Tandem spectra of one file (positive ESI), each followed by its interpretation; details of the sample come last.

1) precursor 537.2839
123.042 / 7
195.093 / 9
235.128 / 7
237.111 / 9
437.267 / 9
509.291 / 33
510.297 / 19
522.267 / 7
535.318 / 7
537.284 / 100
Best ion formula, uncertain: C30H42NaO7+. Retention time: 8.0 min.

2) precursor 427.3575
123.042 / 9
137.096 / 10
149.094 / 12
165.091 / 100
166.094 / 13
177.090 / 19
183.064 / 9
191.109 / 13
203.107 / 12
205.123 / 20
Ion formula C29H47O2+; adduct and structure open. A better scan would help confirm this. Estimated probability 0.95. Retention time: 8.2 min.
Fragment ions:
  203.107: C13H15O2+
  177.090: C11H13O2+
  165.091: C10H13O2+
  137.096: C9H13O+
Ranked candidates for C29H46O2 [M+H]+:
  CC(C)=CCCC(C)=CCCC(C)CCCC1(C)CCc2c(C)c(O)c(C)c(C)c2O1: 11%
  Cc1c(C)c2c(c(C)c1O)CCC(C)(CCCC(C)CC=CC(C)C=CCC(C)C)O2: 8%
  CC(C)=CCCC(C)CCCC(C)=CCCC1(C)CCc2c(C)c(O)c(C)c(C)c2O1 (in silico): 3%
  not listed: 78%

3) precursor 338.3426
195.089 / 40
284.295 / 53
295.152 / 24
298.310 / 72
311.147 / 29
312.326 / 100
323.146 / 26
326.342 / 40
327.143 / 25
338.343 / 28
Best ion formula, uncertain: C22H44NO+. Some main peaks are unassigned, so the spectrum may be mixed. Retention time: 8.6 min.

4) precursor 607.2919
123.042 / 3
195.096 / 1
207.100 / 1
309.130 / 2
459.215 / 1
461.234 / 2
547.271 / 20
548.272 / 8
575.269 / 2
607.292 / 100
Best ion formula, uncertain: C36H39N4O5+. Estimated probability 0.54. Retention time: 8.9 min.
Fragment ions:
  607.292: C36H39N4O5+ precursor
  547.271: C34H35N4O3+ (loss of C2H4O2)
  461.234: C30H29N4O+

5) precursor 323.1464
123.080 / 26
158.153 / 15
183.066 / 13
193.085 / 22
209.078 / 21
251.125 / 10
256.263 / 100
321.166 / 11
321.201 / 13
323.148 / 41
Unassigned. Retention time: 9.0 min.

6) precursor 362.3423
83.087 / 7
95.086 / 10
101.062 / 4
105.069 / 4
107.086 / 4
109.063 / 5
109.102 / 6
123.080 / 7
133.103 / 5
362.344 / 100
Best ion formula, uncertain: C24H44NO+. Retention time: 9.1 min.

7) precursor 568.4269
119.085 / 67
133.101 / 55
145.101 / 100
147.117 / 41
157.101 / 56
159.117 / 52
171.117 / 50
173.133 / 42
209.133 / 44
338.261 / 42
Ranked ion formulas (unconfirmed): C38H54N3O+ (score 0.29, explains 100%). Low-mass fragments fit 173.133 C13H17+, 171.117 C13H15+, 159.117 C12H15+, 157.101 C12H13+, 147.117 C11H15+, 145.101 C11H13+, 133.101 C10H13+, 119.085 C9H11+. Retention time: 9.1 min.

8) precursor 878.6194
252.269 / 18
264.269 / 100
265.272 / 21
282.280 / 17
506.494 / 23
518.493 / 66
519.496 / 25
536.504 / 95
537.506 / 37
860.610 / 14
Tentatively the lipid Hex2Cer 34:1;O3 (C46H87NO14, [M+H]+). Estimated probability 0.89. Retention time: 9.3 min.
Fragment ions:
  860.610: C46H86NO13+ (loss of H2O)
  536.504: C34H66NO3+
  518.493: C34H64NO2+
  506.494: C33H64NO2+
  282.280: C18H36NO+
  264.269: C18H34N+
  252.269: C17H34N+

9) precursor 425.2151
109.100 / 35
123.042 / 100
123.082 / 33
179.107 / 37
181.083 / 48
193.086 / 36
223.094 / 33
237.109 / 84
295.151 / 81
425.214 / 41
C20H34NaO8+; most likely C20H34O8 as [M+Na]+. No structure assigned. Estimated probability 0.82. Retention time: 9.9 min.
Fragment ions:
  425.214: C20H34NaO8+ precursor
  295.151: C14H24NaO5+
  237.109: C11H18NaO4+
  223.094: C10H16NaO4+
  193.086: C11H13O3+
  179.107: C11H15O2+
  123.042: C5H8NaO2+

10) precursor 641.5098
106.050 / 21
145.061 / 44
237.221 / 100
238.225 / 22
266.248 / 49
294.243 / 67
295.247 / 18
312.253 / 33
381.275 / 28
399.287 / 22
C36H69N2O7+; most likely C36H68N2O7 as [M+H]+. No structure assigned. Estimated probability 0.96. Retention time: 10.0 min.
Fragment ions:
  399.287: C21H39N2O5+
  381.275: C21H37N2O4+
  312.253: C18H34NO3+
  294.243: C18H32NO2+
  266.248: C17H32NO+
  237.221: C16H29O+
  145.061: C5H9N2O3+
  106.050: C3H8NO3+
Ranked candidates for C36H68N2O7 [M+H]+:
  NAGlySer 15:0/16:0, CCCCCCCCCCCCCCC(=O)OC(CCCCCCCC)CCCCCCC(=O)NCC(=O)NC(CO)C(=O)O: 23%
  CC(C)CCCCCCCCCCCC(=O)OC(CCCCCCCCCCC(C)C)CC(=O)NCC(=O)NC(CO)C(=O)O: 18%
  Topostin D (D640), CCCCCCCCCCCCCC(CC(=O)NCC(=O)NC(CO)C(=O)O)OC(=O)CCCCCCCCCCCC(C)C: 11%
  not listed: 48%

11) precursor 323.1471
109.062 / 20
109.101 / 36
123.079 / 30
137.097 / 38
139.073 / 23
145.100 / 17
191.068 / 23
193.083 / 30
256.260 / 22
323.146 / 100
Best ion formula, uncertain: C15H24NaO6+. Estimated probability 0.77. Retention time: 10.1 min.
Fragment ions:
  323.146: C15H24NaO6+ precursor
  193.083: C9H14NaO3+
  191.068: C9H12NaO3+
  139.073: C6H12NaO2+
  137.097: C9H13O+
  109.101: C8H13+
  109.062: C5H10NaO+

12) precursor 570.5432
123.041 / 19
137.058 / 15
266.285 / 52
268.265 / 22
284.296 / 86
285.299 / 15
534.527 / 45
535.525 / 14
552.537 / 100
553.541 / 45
Unknown. Retention time: 10.5 min.

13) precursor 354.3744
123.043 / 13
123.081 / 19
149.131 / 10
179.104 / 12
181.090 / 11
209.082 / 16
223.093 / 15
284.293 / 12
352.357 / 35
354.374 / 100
Unknown. Retention time: 10.6 min.

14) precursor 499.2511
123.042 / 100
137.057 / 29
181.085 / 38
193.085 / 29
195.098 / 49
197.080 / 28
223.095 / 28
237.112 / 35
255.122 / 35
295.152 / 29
Not annotated. Retention time: 11.1 min.

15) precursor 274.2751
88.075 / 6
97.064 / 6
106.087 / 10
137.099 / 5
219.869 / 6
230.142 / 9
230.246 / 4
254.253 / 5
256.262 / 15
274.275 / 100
Ion formula C16H36NO2+; adduct and structure open. A better scan would help confirm this. Retention time: 12.2 min.

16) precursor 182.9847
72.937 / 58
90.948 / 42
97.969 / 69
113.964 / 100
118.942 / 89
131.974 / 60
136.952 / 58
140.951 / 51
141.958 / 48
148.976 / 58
Likely inorganic or metal-containing ion. Estimated probability 0.80. Retention time: 12.4 min.

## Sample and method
Organism: Homo sapiens
Instrument: maXis
Preparation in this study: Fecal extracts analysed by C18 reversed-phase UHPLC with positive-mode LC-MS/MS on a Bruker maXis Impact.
This injection: method: C18 RP-UHPLC, positive mode, Bruker maXis Impact; time: post supplementation; material: feces; treatment: ketone supplementation with ketogenic diet
Title: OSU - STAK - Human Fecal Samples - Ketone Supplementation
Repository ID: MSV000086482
